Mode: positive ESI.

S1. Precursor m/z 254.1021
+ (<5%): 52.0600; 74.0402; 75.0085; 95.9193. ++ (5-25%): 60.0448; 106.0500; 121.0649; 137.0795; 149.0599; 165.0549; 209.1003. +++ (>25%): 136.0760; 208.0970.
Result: [M+H]+ of C12H15NO5, probably N-Lactoyl-tyrosine (N-Lac-Tyr), CC(O)C(=O)NC(Cc1ccc(O)cc1)C(=O)O. Class: Carboxylic acids and derivatives. Retention time: 1.8 min.
Candidates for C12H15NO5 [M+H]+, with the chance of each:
  86% N-Lactoyl-tyrosine (N-Lac-Tyr), CC(O)C(=O)NC(Cc1ccc(O)cc1)C(=O)O
  14% something else
Annotated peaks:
  60.0448 C2H6NO+
  75.0085 C2H3O3+
  106.0500 C3H8NO3+
  121.0649 C8H9O+
  136.0760 C8H10NO+ tyrosine immonium
  149.0599 C9H9O2+
  165.0549 C9H9O3+ from *C(Cc1ccc(O)cc1)C(=O)O
  208.0970 C11H14NO3+ (loss of CH2O2)

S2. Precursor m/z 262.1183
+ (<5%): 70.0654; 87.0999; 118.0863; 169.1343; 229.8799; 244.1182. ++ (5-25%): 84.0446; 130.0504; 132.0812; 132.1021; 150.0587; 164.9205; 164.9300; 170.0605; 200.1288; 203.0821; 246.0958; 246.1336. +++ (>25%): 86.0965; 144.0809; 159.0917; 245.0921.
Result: [M+H]+ of C13H15N3O3; probably Trp-gly, NC(Cc1c[nH]c2ccccc12)C(=O)NCC(=O)O or a near isomer. Retention time: 1.2 min.
Candidates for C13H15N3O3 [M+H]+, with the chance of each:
  75% Trp-gly, NC(Cc1c[nH]c2ccccc12)C(=O)NCC(=O)O
  25% something else
Annotated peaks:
  84.0446 C4H6NO+
  86.0965 C5H12N+
  130.0504 C5H8NO3+
  132.0812 C9H10N+
  144.0809 C10H10N+
  159.0917 C10H11N2+
  170.0605 C11H8NO+ (loss of C2H8N2O2)
  203.0821 C11H11N2O2+ (loss of C2H5NO)
  245.0921 C13H13N2O3+ (loss of NH3)

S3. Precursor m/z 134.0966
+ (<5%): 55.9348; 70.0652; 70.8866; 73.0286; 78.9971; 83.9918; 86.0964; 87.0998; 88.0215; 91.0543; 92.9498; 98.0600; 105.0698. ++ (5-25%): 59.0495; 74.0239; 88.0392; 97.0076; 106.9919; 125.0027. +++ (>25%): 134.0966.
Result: Ion formula probably C9H12N+. May be an in-source fragment. Retention time: 1.5 min.

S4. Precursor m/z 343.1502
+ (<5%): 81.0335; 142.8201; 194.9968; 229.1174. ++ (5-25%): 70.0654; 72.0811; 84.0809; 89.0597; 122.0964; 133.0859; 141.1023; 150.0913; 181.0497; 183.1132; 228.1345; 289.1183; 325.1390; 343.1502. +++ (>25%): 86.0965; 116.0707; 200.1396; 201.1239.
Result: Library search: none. Candidate ion formulas, none certain: C15H23N2O7+ (score 0.71, explains 83%). If right, neutral C15H22N2O7, [M+H]+. If C15H23N2O7+: fragment formulas: 325.1390 C15H21N2O6+, 289.1183 C15H17N2O4+, 201.1239 C9H17N2O3+, 183.1132 C9H15N2O2+, 181.0497 C9H9O4+, 150.0913 C9H12NO+, 141.1023 C7H13N2O+, 133.0859 C6H13O3+, 122.0964 C8H12N+, 116.0707 C5H10NO2+, 89.0597 C4H9O2+, 86.0965 C5H12N+, 84.0809 C5H10N+, 81.0335 C5H5O+, 72.0811 C4H10N+, 70.0654 C4H8N+. Losses from the precursor: 3 H2O to 289.1183. Retention time: 1.9 min.

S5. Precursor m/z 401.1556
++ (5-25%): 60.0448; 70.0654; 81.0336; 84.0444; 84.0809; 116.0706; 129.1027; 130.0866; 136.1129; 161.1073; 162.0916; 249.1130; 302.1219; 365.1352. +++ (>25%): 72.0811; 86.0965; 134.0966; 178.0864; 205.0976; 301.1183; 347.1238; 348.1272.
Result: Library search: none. Candidate ion formulas, none certain: C17H25N2O9+ (score 0.61, explains 89%). If C17H25N2O9+: main product ions: 365.1352 C17H21N2O7+, 347.1238 C17H19N2O6+, 301.1183 C16H17N2O4+, 249.1130 C14H17O4+, 205.0976 C11H13N2O2+, 178.0864 C10H12NO2+, 162.0916 C10H12NO+, 161.1073 C10H13N2+, 136.1129 C9H14N+, 134.0966 C9H12N+, 130.0866 C6H12NO2+, 129.1027 C6H13N2O+, 116.0706 C5H10NO2+, 86.0965 C5H12N+, 84.0809 C5H10N+, 84.0444 C4H6NO+, 81.0336 C5H5O+, 72.0811 C4H10N+, 70.0654 C4H8N+, 60.0448 C2H6NO+. Losses from the precursor: 3 H2O to 347.1238. Retention time: 2.2 min.

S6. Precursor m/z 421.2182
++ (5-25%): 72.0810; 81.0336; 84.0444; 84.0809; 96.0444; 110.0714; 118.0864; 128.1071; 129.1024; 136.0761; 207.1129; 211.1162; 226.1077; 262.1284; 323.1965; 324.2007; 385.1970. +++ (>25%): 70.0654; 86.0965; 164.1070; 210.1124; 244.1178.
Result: Ion C18H33N2O9+, likely [M+H]+ of C18H32N2O9; structure open. Class: Carboxylic acids and derivatives. Retention time: 2.2 min.
Annotated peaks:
  70.0654 C4H8N+
  72.0810 C4H10N+
  81.0336 C5H5O+
  84.0444 C4H6NO+
  84.0809 C5H10N+
  86.0965 C5H12N+
  96.0444 C5H6NO+
  118.0864 C5H12NO2+
  128.1071 C7H14NO+
  129.1024 C6H13N2O+
  136.0761 C8H10NO+
  164.1070 C10H14NO+
  207.1129 C11H15N2O2+
  210.1124 C11H16NO3+
  226.1077 C11H16NO4+
  244.1178 C11H18NO5+
  262.1284 C11H20NO6+
  323.1965 C17H27N2O4+ (loss of CH6O5)
  385.1970 C18H29N2O7+ (loss of 2 H2O)

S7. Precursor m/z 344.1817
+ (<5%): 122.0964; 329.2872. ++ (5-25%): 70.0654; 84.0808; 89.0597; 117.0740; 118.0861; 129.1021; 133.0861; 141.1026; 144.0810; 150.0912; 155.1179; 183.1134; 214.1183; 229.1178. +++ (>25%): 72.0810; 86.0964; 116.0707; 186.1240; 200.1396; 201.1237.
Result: Tentatively Asp-Leu-Pro, CC(C)CC(NC(=O)C(N)CC(=O)O)C(=O)N1CCCC1C(=O)O or a related isomer (C15H25N3O6, [M+H]+). Retention time: 2.0 min.
Annotated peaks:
  70.0654 C4H8N+
  72.0810 C4H10N+
  84.0808 C5H10N+
  86.0964 C5H12N+
  89.0597 C4H9O2+
  116.0707 C5H10NO2+
  118.0861 C5H12NO2+
  122.0964 C8H12N+
  129.1021 C6H13N2O+
  133.0861 C6H13O3+
  141.1026 C7H13N2O+
  144.0810 C10H10N+
  150.0912 C9H12NO+
  155.1179 C8H15N2O+
  183.1134 C9H15N2O2+
  186.1240 C8H16N3O2+
  200.1396 C9H18N3O2+
  201.1237 C9H17N2O3+
  214.1183 C9H16N3O3+
  229.1178 C10H17N2O4+

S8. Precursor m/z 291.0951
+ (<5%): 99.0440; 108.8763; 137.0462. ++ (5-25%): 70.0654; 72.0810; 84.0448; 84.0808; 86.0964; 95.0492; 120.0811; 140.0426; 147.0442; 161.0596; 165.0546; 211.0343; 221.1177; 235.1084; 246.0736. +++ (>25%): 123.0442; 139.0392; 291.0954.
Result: Ion formula probably C12H16N2NaO5+. This ion alone may not settle the call. Retention time: 2.1 min.
Annotated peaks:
  70.0654 C4H8N+
  72.0810 C4H10N+
  84.0448 C4H6NO+
  84.0808 C5H10N+
  86.0964 C5H12N+
  95.0492 C6H7O+
  99.0440 C5H7O2+
  120.0811 C8H10N+
  123.0442 C7H7O2+
  139.0392 C7H7O3+
  147.0442 C9H7O2+
  161.0596 C10H9O2+
  165.0546 C9H9O3+
  211.0343 C8H7N2O5+ (loss of C4H9Na)
  246.0736 C11H13NNaO4+ (loss of CH3NO)
  291.0954 C12H16N2NaO5+ (precursor)

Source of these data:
Source: Homo sapiens
Acquired on: Q Exactive
Clinical group: schizophrenia
Material: stool
Method: positive mode, Q Exactive
Project: Schizophrenia and aging study
